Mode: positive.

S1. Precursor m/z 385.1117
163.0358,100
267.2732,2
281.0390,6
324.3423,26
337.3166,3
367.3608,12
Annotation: Candidate ion formulas, none certain: C14H23N2NaO7P+ 0.09. Retention 1794 s.

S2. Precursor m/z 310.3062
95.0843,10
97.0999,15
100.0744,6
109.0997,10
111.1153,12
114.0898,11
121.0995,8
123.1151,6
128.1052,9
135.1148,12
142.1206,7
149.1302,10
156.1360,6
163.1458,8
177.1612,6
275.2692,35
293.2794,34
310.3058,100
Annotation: Mass differences fit NH3 to 293.2794, H2O + NH3 to 275.2692. Retention 1836 s.

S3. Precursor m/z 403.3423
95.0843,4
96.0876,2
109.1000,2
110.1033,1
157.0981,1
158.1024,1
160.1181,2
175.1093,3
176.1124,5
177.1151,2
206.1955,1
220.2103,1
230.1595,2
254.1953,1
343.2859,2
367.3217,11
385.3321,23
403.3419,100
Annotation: Mass differences fit H2O to 385.3321, 2 H2O to 367.3217. Candidate ion formulas, none certain: C23H47O5+ 0.85. If right, neutral C23H46O5, [M+H]+. Under C23H47O5+: main product ions: 385.3321 C23H45O4+, 367.3217 C23H43O3+, 343.2859 C20H39O4+. Retention 1904 s.

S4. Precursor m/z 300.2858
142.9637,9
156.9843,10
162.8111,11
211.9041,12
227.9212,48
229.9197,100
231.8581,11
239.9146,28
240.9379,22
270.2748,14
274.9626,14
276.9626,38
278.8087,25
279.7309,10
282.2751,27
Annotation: Mass differences fit H2O to 282.2751, CH2O to 270.2748. Retention 1719 s.

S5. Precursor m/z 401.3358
95.0843,6
97.0635,26
109.0634,4
109.0997,5
149.0939,5
175.1091,4
177.1246,38
207.2075,8
215.1397,5 "C10H19N2O3+"
229.1551,5 "C11H21N2O3+"
257.1863,8 "C13H25N2O3+"
271.2014,10 "C14H27N2O3+"
287.2693,5 "C16H35N2O2+"
311.2896,5
325.2838,5 "C19H37N2O2+"
365.3150,19 "C22H41N2O2+"
383.3253,100 "C22H43N2O3+"
401.3357,79 "C22H45N2O4+ (precursor)"
Annotation: Ion formula probably C22H45N2O4+. This scan alone may not settle the call. Estimated probability 0.67. Retention 1883 s.

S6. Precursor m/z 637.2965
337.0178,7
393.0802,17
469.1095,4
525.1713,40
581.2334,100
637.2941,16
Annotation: Mass differences fit C4H8 to 581.2334. Candidate ion formulas, none certain: C31H45N2O12+ 0.14. Retention 1885 s.

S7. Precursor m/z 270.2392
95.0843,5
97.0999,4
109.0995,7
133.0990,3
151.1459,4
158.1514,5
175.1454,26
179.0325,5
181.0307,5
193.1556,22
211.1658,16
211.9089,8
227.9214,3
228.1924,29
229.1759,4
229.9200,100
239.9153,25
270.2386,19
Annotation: Mass differences fit C3H6 to 228.1924, C3H9N to 211.1658. Retention 1711 s.

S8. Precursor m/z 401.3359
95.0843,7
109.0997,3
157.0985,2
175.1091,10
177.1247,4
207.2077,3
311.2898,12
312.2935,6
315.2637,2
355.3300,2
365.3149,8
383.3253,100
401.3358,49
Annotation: Mass differences fit H2O to 383.3253. Candidate ion formulas, none certain: C22H45N2O4+ 0.63. If right, neutral C22H44N2O4, [M+H]+. Under C22H45N2O4+: fragments: 383.3253 C22H43N2O3+, 365.3149 C22H41N2O2+. Retention 1783 s.

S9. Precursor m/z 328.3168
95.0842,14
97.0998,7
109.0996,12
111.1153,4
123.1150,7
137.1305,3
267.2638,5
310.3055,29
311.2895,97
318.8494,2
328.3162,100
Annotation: Mass differences fit NH3 to 311.2895, H2O to 310.3055. Retention 1712 s.

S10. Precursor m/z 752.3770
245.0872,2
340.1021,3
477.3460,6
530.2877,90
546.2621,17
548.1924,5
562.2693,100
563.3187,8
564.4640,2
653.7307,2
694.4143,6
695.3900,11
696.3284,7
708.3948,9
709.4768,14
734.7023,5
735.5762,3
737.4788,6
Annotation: Candidate ion formulas, none certain: C38H59NO12P+ 0.13. Retention 1857 s.

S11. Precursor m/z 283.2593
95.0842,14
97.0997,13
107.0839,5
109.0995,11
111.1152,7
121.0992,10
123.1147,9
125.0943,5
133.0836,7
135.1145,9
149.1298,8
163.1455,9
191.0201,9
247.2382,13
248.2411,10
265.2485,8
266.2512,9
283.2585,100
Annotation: Mass differences fit H2O to 265.2485, 2 H2O to 247.2382. Retention 1721 s.

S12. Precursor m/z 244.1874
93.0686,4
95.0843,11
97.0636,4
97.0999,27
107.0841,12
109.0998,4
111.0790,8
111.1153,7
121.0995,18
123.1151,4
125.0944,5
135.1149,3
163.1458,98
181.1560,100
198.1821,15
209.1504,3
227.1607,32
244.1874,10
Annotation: Mass differences fit NH3 to 227.1607, CH2O2 to 198.1821. Retention 1703 s.

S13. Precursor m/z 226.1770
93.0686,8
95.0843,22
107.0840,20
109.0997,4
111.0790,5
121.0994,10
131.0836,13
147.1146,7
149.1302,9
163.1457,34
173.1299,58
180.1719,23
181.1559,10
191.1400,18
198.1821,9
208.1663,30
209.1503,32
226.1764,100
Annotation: Mass differences fit NH3 to 209.1503, H2O to 208.1663, H2O + NH3 to 191.1400, CH2O2 to 180.1719. Retention 1707 s.

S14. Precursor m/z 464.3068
95.0842,4
97.0997,3
109.0997,3
111.1151,2
123.1149,2
171.1352,4
181.0233,51 "C5H3N5O3+•"
267.2642,4
447.2799,100 "C20H39N4O7+"
Annotation: Ion formula probably C20H42N5O7+. Estimated probability 0.51. Retention 1850 s.

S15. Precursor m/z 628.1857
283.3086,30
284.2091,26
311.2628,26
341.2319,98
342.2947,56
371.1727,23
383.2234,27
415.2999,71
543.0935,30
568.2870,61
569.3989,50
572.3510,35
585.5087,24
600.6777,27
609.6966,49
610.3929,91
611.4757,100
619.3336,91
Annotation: Ion formula probably C27H34NO16+. Much of the strong signal is not assigned to this ion. Retention 1879 s.

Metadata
Organism: Homo sapiens
MS platform: LTQ Orbitrap Velos
Preparation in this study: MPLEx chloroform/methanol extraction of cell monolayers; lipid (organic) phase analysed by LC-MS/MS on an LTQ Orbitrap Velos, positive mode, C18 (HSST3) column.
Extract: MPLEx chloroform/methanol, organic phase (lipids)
Treatment: pandemic H1N1 influenza virus (Cal04)
Material: cultured lung cells, lipid extract
Strain: Calu-3
Method: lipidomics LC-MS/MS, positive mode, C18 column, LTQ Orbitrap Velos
Time: 48 h
Data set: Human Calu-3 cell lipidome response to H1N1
Tags: omics, lipidomics, H7N9
Repository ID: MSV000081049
